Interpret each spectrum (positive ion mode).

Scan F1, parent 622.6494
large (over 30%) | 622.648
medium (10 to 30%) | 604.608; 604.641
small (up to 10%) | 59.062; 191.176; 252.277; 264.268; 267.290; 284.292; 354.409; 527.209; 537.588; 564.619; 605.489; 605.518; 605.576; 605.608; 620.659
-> Tentative composition C41H84NO2+. Observed at 8.8 min.

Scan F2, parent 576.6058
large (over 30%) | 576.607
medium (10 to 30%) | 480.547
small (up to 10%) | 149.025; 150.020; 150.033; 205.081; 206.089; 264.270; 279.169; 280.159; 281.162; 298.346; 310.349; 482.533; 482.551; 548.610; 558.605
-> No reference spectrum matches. Candidate ion formulas, none certain: C39H78NO+ 0.45. Observed at 9.5 min.

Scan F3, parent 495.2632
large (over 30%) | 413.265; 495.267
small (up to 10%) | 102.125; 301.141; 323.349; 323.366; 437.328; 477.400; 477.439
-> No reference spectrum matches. Candidate ion formulas, none certain: C23H45O7P2+ 0.11. Observed at 3.9 min.

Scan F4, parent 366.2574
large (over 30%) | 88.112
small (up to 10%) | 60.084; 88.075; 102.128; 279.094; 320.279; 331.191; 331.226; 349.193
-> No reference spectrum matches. Candidate ion formulas, none certain: C20H36N3OS+ 0.16. By mass alone: 88.112 C5H14N+. Observed at 0.7 min.

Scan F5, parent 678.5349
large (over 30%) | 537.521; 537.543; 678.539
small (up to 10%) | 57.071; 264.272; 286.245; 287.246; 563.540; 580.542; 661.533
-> Tentative composition C37H75NO7P+. What was isolated is the M+2 isotope of that ion. (p = 0.88). Observed at 7.1 min.

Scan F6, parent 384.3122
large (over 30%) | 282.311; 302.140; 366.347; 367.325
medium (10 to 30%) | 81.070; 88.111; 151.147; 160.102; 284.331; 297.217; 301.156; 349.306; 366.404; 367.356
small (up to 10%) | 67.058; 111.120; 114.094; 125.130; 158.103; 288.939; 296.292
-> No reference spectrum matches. No confident formula. By mass alone: 151.147 C11H19+, 88.111 C5H14N+, 81.070 C6H9+. Observed at 2.8 min.

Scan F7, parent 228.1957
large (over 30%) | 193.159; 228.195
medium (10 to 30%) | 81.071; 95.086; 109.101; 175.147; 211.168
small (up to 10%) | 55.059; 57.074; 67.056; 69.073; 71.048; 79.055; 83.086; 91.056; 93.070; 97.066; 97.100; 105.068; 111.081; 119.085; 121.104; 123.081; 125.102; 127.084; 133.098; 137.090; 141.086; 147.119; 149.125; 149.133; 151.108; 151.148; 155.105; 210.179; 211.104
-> Composition C13H26NO2+; not identified further. Class: Fatty Acyls. A better scan would help confirm this. (p = 0.98). Observed at 3.0 min.
Assigned peaks: 71.048 C4H7O+ | 83.086 C6H11+ | 93.070 C7H9+ | 109.101 C8H13+ | 111.081 C7H11O+ | 119.085 C9H11+ | 123.081 C8H11O+ | 149.133 C11H17+ (C2H9NO2 lost) | 151.148 C11H19+ (C2H7NO2 lost) | 175.147 C13H19+ (2 H2O + NH3 lost) | 193.159 C13H21O+ (H2O + NH3 lost) | 211.168 C13H23O2+ (NH3 lost) | 228.195 C13H26NO2+ precursor

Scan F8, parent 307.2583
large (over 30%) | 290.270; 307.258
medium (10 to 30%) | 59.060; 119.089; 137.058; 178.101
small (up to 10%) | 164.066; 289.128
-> Tentative composition C18H36NaO2+. Another ion of the same compound would help confirm this. Observed at 2.3 min.

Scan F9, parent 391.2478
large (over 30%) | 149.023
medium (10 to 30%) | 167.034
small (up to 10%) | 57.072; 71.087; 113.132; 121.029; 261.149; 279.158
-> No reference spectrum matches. Candidate ion formulas, none certain: C23H35O5+ 0.81. Top candidate: [M+H]+ of C23H34O5. Assuming C23H35O5+: assigned ions: 279.158 C16H23O4+, 167.034 C8H7O4+, 149.023 C8H5O3+. Observed at 5.4 min.

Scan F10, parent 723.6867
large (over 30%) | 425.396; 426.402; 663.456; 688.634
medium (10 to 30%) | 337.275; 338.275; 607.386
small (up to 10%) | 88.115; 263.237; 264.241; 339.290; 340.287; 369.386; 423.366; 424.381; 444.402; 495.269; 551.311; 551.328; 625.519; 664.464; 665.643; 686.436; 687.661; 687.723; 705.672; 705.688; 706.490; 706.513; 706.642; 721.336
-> Tentative composition C46H91O5+. Observed at 9.4 min.

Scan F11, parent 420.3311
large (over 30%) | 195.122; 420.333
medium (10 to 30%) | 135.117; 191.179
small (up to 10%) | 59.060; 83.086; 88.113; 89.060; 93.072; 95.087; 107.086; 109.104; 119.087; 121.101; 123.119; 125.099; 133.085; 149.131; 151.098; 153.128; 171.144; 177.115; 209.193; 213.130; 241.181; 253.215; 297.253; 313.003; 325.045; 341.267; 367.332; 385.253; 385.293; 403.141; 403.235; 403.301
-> Likely formula C22H42O6 ([M+NH4]+, ion C22H46NO6+). (p = 0.82). Observed at 0.7 min.
Assigned peaks: 107.086 C8H11+ | 121.101 C9H13+ | 135.117 C10H15+ | 153.128 C10H17O+ | 191.179 C14H23+ | 195.122 C8H19O5+ | 385.293 C22H41O5+ (H2O + NH3 lost) | 420.333 C22H46NO6+ precursor

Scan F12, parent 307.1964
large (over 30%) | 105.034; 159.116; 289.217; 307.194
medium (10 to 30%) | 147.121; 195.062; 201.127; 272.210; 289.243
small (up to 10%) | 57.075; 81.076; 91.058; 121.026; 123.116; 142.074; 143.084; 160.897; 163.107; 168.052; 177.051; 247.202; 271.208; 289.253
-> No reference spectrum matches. No confident formula. By mass alone: 163.107 C6H15N2O3+. Observed at 1.0 min.

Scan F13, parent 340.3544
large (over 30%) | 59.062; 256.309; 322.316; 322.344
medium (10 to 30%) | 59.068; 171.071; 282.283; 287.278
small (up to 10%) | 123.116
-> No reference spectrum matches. No confident formula. Neutral losses: H2O to 322.344. By mass alone: 123.116 C9H15+. Observed at 3.1 min.

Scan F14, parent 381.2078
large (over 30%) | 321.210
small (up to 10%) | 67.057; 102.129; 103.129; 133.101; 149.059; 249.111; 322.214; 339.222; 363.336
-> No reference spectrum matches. Candidate ion formulas, none certain: C21H33O4S+ 0.19. By mass alone: 133.101 C10H13+. Observed at 2.4 min.

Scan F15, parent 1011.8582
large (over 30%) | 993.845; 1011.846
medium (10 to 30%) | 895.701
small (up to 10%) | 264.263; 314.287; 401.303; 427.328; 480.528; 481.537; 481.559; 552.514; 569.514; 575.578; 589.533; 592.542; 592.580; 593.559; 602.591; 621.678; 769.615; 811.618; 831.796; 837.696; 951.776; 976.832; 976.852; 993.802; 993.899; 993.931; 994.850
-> Tentative composition C60H116NO10+. What was isolated is the M+1 isotope of that ion. Observed at 9.5 min.

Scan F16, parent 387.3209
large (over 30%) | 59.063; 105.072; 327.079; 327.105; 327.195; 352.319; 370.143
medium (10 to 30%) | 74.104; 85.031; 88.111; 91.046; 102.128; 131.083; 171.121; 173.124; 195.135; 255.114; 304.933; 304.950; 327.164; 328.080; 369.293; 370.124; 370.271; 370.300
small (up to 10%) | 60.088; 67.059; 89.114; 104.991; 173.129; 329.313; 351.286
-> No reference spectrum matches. No confident formula. By mass alone: 102.128 C6H16N+, 88.111 C5H14N+. Observed at 1.3 min.

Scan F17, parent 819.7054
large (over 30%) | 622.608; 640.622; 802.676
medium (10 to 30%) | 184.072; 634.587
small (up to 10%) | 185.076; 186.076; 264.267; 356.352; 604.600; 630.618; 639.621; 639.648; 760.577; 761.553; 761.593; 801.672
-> Tentative composition C46H95N2O9+. Another ion of the same compound would help confirm this. (p = 0.68). Observed at 7.9 min.
Assigned peaks: 184.072 C9H12O4+• | 622.608 C40H80NO3+ | 640.622 C40H82NO4+ | 802.676 C46H92NO9+ (NH3 lost)

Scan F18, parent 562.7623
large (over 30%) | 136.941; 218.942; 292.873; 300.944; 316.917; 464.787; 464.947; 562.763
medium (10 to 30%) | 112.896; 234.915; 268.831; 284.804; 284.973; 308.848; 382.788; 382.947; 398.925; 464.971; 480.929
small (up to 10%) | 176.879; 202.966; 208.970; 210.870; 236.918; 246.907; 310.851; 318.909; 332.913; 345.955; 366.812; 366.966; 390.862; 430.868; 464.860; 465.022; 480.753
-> Reads as inorganic or metal-containing ion. (p = 0.80). Observed at 0.4 min.

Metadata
Sample origin: Mus musculus
Material: dorsal root ganglia
Treatment: high-fat diet plus streptozotocin
Time: 16 weeks of age
Strain: C57BL/6
Dataset: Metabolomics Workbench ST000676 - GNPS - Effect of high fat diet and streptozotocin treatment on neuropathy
